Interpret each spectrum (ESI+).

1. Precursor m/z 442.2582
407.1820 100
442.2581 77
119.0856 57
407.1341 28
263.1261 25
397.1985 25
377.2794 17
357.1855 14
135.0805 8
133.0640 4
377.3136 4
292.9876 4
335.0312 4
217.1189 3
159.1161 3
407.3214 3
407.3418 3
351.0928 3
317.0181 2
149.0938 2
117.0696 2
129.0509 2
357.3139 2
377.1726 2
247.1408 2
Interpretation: Precursor loses C2H7N to 397.1985. Fragments with one fitting formula: 119.0856 C9H11+. No confident formula. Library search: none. Observed at 1.0 min.

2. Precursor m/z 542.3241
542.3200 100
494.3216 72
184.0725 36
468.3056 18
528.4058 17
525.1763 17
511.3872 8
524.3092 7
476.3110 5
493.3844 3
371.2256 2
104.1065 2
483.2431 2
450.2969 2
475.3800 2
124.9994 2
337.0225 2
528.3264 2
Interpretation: Ion formula C26H50NNaO7P+; adduct and structure open. Another ion of the same compound would help confirm this. Observed at 1.1 min.

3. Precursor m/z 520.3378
520.3403 100 = C26H51NO7P+ precursor
184.0729 87 = C5H15NO4P+
518.3240 24
397.2000 8
502.3283 4 = C26H49NO6P+
473.2643 3
467.3687 2
124.9990 2
484.3855 2
435.1564 2
Interpretation: Tentatively the lipid LPC 18:2 (C26H50NO7P, [M+H]+). Observed at 1.2 min.

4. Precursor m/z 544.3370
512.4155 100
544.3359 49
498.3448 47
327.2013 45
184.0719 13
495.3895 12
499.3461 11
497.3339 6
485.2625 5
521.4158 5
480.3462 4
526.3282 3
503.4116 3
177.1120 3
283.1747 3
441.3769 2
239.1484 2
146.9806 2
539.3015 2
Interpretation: Ion formula probably C26H52NNaO7P+. Observed at 1.6 min.

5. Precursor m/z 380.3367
195.1222 100 = C8H19O5+
363.3111 37 = C20H43O5+
133.0860 21
380.3380 17 = C20H46NO5+ precursor
89.0604 7
151.0957 5 = C6H15O4+
177.1118 4
Interpretation: [M+NH4]+ of C20H42O5; probably 3,6,9,12-Tetraoxatetracosan-1-ol, CCCCCCCCCCCCOCCOCCOCCOCCO or a near isomer. Observed at 1.8 min.
Chance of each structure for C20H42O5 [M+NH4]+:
3,6,9,12-Tetraoxatetracosan-1-ol, CCCCCCCCCCCCOCCOCCOCCOCCO: 0.79
2-[2-[2-[2-(3-methylundecoxy)ethoxy]ethoxy]ethoxy]ethanol, CCCCCCCCC(C)CCOCCOCCOCCOCCO: 0.04
other: 0.17

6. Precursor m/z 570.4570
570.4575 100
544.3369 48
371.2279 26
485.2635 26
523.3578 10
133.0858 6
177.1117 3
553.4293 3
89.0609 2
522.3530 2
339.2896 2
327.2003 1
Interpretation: Ion C29H64NO9+, likely [M+NH4]+ of C29H60O9; structure open. Observed at 1.9 min.

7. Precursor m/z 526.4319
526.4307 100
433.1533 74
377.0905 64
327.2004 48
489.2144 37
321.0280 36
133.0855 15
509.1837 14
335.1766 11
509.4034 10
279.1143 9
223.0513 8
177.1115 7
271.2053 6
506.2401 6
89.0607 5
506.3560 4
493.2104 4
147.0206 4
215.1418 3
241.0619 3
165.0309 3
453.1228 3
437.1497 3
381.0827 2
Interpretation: Ion C27H60NO8+, likely [M+NH4]+ of C27H56O8; structure open. Some main peaks are unassigned, so the spectrum may be mixed. Observed at 2.2 min.

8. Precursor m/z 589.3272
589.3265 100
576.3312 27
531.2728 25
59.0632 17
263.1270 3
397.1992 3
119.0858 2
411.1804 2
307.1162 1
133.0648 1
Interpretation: Ion formula probably C35H45N2O6+. Another ion of the same compound would help confirm this. Observed at 2.2 min.

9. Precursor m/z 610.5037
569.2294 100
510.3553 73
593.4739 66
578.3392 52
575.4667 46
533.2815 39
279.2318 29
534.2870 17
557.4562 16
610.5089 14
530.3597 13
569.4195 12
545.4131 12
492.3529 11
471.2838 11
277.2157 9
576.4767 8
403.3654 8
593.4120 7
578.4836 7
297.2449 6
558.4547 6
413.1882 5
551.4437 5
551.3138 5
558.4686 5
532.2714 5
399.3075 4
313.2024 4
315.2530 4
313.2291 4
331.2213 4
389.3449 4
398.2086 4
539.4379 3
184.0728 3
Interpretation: Ion formula probably C36H68NO6+. Some main peaks are unassigned, so the spectrum may be mixed. Observed at 2.2 min.

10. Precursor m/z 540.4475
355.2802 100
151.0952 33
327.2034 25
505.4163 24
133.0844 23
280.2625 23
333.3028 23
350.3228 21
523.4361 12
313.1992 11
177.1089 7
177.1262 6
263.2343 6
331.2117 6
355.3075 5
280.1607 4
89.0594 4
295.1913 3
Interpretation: Ion formula probably C28H62NO8+. This scan alone may not settle the call. Observed at 2.3 min.

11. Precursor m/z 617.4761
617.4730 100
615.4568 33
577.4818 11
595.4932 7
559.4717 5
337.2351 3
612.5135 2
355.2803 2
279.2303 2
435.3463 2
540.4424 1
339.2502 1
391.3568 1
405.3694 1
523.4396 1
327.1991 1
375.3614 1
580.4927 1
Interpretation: Ion formula C36H66NaO6+; adduct and structure open. Another ion of the same compound would help confirm this. Observed at 2.3 min.

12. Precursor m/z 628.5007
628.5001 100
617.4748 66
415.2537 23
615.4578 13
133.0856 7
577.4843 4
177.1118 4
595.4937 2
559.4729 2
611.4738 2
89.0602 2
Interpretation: Ion C32H70NO10+, likely [M+NH4]+ of C32H66O10; structure open. Observed at 2.3 min.

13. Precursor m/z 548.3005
531.2736 100 = C33H39O6+
119.0861 32 = C9H11+
524.3710 14
548.2993 11 = C33H42NO6+ precursor
397.2004 9 = C24H29O5+
263.1279 9 = C15H19O4+
133.0650 7 = C9H9O+
411.1789 5 = C24H27O6+
307.1181 4
526.3760 3
184.0725 2
Interpretation: Ion C33H42NO6+, likely [M+NH4]+ of C33H38O6; structure open. Observed at 2.3 min.

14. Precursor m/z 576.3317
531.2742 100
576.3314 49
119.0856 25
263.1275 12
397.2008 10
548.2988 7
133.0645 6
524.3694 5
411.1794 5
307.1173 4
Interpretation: Precursor loses C2H7N to 531.2742. Fragments with one fitting formula: 119.0856 C9H11+. Ranked ion formulas (unconfirmed): C35H46NO6+, score 0.17. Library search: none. Observed at 2.3 min.

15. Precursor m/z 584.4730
584.4736 100 = C30H66NO9+ precursor
371.2281 31 = C16H35O9+
531.2734 10
576.3298 7
133.0858 7 = C6H13O3+
577.3331 6
177.1119 4 = C8H17O4+
532.2775 4
567.4466 4 = C30H63O9+
89.0608 2 = C4H9O2+
327.2015 1
283.1756 1
221.1379 1
577.4801 1
397.2013 1
263.1277 1
582.6035 1
Interpretation: Ion C30H66NO9+, likely [M+NH4]+ of C30H62O9; structure open. Observed at 2.3 min.
Chance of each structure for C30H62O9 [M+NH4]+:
CCCCCCCCCCCCCCOCCOCCOCCOCCOCCOCCOCCOCCO: 0.43
CCCCCCCCCCCCC(C)OCCOCCOCCOCCOCCOCCOCCOCCO (in silico): 0.05
other: 0.52

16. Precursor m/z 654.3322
637.3035 100 = C33H51O8P2+
581.2411 85 = C29H43O8P2+
525.1790 26 = C25H35O8P2+
654.3299 18 = C33H54NO8P2+ precursor
639.1465 17
638.9496 17
638.3622 16
639.3391 12
393.0863 11 = C15H23O8P2+
639.5499 9
638.7824 9
337.0240 8
469.1176 8 = C21H27O8P2+
635.2716 8
582.2546 7
638.7407 6
582.8174 5
638.3899 5
638.5848 4
583.0044 4
579.3866 3
583.1871 3
582.6161 2
Interpretation: Ion formula probably C33H54NO8P2+. This spectrum alone may not be enough to confirm it. Observed at 2.7 min.
Chance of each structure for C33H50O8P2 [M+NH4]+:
CC(C)(C)c1ccc(OP2(=O)OCC3(CO2)COP(=O)(Oc2ccc(C(C)(C)C)cc2C(C)(C)C)OC3)c(C(C)(C)C)c1: 0.34
other: 0.66

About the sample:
Source: Homo sapiens
Study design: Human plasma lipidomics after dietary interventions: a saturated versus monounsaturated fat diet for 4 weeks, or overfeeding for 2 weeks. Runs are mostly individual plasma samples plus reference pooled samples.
This injection: material: plasma
Dataset: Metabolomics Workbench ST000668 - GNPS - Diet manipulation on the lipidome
